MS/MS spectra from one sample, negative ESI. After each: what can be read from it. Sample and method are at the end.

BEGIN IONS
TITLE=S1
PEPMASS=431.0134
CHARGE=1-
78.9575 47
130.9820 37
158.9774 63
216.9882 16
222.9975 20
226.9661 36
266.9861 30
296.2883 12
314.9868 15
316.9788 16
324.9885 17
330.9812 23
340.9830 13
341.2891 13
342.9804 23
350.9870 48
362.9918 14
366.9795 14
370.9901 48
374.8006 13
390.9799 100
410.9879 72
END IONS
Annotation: Reads as inorganic or metal-containing ion. A better scan would help confirm this. (p = 0.78) The spectrum may be mixed. RT 7.1 min. Collision energy 40.

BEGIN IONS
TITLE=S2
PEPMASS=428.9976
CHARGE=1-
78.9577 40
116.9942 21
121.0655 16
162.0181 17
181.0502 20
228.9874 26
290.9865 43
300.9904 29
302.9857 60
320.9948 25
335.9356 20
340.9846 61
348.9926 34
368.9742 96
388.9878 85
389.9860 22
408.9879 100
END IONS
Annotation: Reads as inorganic or metal-containing ion. A better scan would help confirm this. (p = 0.78) The spectrum may be mixed. RT 7.1 min. Collision energy 40.

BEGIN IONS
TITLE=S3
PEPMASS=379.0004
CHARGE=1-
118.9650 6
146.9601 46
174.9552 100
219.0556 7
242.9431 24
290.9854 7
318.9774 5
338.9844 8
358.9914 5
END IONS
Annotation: Reads as inorganic or metal-containing ion. (p = 0.80) The spectrum may be mixed. RT 7.1 min. Collision energy 40.

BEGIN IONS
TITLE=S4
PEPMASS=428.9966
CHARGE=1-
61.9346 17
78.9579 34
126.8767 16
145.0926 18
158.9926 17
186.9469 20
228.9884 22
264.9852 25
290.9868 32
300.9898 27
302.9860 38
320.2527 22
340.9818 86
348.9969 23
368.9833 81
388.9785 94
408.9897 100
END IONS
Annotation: Reads as inorganic or metal-containing ion. A better scan would help confirm this. (p = 0.78) The spectrum may be mixed. RT 7.1 min. Collision energy 40.

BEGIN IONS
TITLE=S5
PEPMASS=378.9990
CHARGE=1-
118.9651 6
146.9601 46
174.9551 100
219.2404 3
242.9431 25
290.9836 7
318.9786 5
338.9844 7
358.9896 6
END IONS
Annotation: Reads as inorganic or metal-containing ion. (p = 0.80) The spectrum may be mixed. RT 7.1 min. Collision energy 40.

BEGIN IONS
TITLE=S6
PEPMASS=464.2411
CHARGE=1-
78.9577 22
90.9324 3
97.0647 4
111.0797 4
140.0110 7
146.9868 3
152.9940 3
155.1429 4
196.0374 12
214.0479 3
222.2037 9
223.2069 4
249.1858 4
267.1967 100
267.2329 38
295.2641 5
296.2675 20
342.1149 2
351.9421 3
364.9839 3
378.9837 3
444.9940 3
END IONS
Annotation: Likely the lipid PE 16:1 (C21H40NO8P, [M-H]-). (p = 0.86). RT 7.1 min. Collision energy 40.
Peak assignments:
  m/z 78.9577 O3P-
  m/z 97.0647 C6H9O-
  m/z 140.0110 C2H7NO4P-
  m/z 155.1429 C10H19O-
  m/z 196.0374 C5H11NO5P-
  m/z 223.2069 C15H27O-
  m/z 267.1967 C16H27O3-
  m/z 267.2329 C17H31O2-
  m/z 295.2641 C19H35O2-

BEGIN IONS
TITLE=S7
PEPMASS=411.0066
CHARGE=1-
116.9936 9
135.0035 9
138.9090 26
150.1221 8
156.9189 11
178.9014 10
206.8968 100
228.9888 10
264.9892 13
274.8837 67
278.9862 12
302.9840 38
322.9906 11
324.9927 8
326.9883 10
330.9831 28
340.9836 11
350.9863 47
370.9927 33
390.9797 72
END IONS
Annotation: Reads as inorganic or metal-containing ion. (p = 0.80) The spectrum may be mixed. RT 7.1 min. Collision energy 40.

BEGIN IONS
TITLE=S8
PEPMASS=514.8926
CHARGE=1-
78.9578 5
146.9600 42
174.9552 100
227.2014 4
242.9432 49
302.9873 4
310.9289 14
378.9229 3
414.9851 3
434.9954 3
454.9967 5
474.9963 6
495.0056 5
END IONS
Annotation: Reads as inorganic or metal-containing ion. A better scan would help confirm this. (p = 0.78). RT 7.1 min. Collision energy 40.

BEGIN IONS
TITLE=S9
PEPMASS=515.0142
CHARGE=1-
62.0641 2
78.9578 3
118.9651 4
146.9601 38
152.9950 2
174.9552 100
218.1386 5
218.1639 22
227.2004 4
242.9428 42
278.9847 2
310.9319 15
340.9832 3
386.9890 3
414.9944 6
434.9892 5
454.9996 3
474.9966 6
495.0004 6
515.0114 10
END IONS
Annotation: Reads as inorganic or metal-containing ion. (p = 0.80) The spectrum may be mixed. RT 7.1 min. Collision energy 40.

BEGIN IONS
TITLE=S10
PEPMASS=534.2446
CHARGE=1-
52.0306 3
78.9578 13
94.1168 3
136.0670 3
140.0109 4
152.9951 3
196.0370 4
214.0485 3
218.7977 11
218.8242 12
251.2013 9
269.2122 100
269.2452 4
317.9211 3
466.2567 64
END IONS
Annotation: Tentatively the lipid PE 16:0 (C21H42NO8P, [M-H+HCOONa]-). Another ion of the same compound would help confirm this. (p = 0.67). RT 7.1 min. Collision energy 40.
Peak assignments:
  m/z 78.9578 O3P-
  m/z 251.2013 C16H27O2-
  m/z 269.2122 C16H29O3-

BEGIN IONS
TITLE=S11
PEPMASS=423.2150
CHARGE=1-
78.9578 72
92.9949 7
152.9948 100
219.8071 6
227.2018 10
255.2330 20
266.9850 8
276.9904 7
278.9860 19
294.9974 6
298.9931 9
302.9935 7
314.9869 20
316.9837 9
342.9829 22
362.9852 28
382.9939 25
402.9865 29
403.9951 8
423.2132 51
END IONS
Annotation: Tentatively the lipid PA 16:0 (C19H37O8P, [M-H]-). (p = 0.59) The spectrum may be mixed. RT 7.1 min. Collision energy 40.
Peak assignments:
  m/z 78.9578 O3P-
  m/z 152.9948 C3H6O5P-
  m/z 227.2018 C14H27O2-
  m/z 255.2330 C16H31O2-
  m/z 423.2132 precursor

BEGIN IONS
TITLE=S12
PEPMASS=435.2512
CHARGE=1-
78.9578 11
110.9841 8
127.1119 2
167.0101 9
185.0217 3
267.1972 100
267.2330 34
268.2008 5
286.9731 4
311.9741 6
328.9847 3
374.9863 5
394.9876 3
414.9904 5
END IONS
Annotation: C21H40O7P-; most likely C21H41O7P as [M-H]-. No structure assigned. (p = 0.79) The spectrum may be mixed. RT 7.1 min. Collision energy 40.
Ranked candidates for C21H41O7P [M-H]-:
  CCCCCCCC=CCCCCCCCC(=O)OCC(O)COP(=O)(O)OC (in silico), p=0.12
  CCCCCCC1CC1CCCCCCCC(=O)OCC(O)COP(=O)(O)OC (in silico), p=0.03
  other, p=0.85
Peak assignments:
  m/z 78.9578 O3P-
  m/z 110.9841 CH4O4P-
  m/z 167.0101 C4H8O5P-
  m/z 267.1972 C16H27O3-
  m/z 267.2330 C17H31O2-

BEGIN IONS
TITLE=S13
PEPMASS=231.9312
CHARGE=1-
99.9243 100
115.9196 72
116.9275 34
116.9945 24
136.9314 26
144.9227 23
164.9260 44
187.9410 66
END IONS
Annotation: Reads as inorganic or metal-containing ion. (p = 0.80). RT 7.1 min. Collision energy 40.

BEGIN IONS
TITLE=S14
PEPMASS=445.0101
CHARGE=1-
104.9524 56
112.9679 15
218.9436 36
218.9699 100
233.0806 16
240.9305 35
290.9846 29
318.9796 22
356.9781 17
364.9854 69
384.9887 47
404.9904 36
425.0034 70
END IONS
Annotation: Reads as inorganic or metal-containing ion. (p = 0.65) The spectrum may be mixed. RT 7.1 min. Collision energy 40.

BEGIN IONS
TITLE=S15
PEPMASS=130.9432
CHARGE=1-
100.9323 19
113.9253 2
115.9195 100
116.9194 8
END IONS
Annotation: Reads as inorganic or metal-containing ion. (p = 0.80). RT 7.1 min. Collision energy 40.

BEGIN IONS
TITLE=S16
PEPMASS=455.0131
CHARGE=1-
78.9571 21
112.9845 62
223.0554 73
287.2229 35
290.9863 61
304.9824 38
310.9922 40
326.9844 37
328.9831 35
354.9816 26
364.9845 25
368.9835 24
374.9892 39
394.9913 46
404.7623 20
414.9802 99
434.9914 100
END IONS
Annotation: Reads as inorganic or metal-containing ion. (p = 0.65) The spectrum may be mixed. RT 7.1 min. Collision energy 40.

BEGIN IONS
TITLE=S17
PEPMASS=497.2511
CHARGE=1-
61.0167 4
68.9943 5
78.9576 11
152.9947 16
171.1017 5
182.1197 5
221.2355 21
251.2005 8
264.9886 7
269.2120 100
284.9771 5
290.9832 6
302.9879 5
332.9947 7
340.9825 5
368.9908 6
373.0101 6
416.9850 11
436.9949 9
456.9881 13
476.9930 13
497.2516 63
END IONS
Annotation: Best ion formula, uncertain: C22H42O10P-. The spectrum may be mixed. RT 7.1 min. Collision energy 40.
Peak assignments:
  m/z 78.9576 O3P-
  m/z 152.9947 C3H6O5P-
  m/z 171.1017 C9H15O3-
  m/z 251.2005 C16H27O2-
  m/z 269.2120 C16H29O3-
  m/z 497.2516 precursor

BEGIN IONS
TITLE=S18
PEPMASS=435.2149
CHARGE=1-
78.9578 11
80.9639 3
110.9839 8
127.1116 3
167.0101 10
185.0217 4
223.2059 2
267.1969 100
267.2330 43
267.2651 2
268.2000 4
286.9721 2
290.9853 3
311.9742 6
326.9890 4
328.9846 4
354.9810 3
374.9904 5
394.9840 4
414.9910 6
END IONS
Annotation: Candidate ion formulas, none certain: C20H36O8P- (57% of fragment height). The first would be C20H37O8P as [M-H]-. If C20H36O8P-: peaks explained: 267.2330 C17H31O2-, 267.1969 C16H27O3-, 185.0217 C4H10O6P-, 167.0101 C4H8O5P-, 110.9839 CH4O4P-, 78.9578 O3P-. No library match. The spectrum may be mixed. RT 7.1 min. Collision energy 40.

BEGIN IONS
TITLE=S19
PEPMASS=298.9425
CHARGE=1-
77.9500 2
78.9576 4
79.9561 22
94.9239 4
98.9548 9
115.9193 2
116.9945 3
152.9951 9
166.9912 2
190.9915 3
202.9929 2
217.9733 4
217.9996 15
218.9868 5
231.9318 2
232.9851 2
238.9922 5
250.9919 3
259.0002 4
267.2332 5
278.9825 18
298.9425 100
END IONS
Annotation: Reads as inorganic or metal-containing ion. A better scan would help confirm this. (p = 0.78). RT 7.1 min. Collision energy 40.

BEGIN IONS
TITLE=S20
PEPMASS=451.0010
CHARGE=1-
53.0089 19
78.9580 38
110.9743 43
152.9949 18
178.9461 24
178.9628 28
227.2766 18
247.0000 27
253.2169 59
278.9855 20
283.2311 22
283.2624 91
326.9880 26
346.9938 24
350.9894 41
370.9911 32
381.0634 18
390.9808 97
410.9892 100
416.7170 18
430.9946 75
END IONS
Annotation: Precursor loses HF to 430.9946, C2H4O2 to 390.9808. No confident formula. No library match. The spectrum may be mixed. RT 7.2 min. Collision energy 40.

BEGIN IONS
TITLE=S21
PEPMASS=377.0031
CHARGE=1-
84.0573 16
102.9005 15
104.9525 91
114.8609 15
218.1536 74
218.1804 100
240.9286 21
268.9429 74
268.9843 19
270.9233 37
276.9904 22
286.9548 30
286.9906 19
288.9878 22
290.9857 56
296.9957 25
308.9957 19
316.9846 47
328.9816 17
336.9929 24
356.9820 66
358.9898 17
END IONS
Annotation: Reads as inorganic or metal-containing ion. (p = 0.80) The spectrum may be mixed. RT 7.2 min. Collision energy 40.

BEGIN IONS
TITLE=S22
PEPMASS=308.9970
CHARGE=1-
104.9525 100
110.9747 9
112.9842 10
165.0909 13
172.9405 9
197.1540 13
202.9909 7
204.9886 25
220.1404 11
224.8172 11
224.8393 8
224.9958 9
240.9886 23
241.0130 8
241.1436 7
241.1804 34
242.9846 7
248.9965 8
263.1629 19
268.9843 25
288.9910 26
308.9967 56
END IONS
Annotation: Best ion formula, uncertain: C12H3F6O3-. Some main peaks are unassigned, so the spectrum may be mixed. The spectrum may be mixed. RT 7.2 min. Collision energy 40.

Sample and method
Species: Edwardsiella tarda
Acquired on: Agilent 6470A
Treatment: exogenous L-arginine
Medium: M9 minimal medium
Material: Bacterial cells
Time: 5 h
Strain: ATCC 15947
Sample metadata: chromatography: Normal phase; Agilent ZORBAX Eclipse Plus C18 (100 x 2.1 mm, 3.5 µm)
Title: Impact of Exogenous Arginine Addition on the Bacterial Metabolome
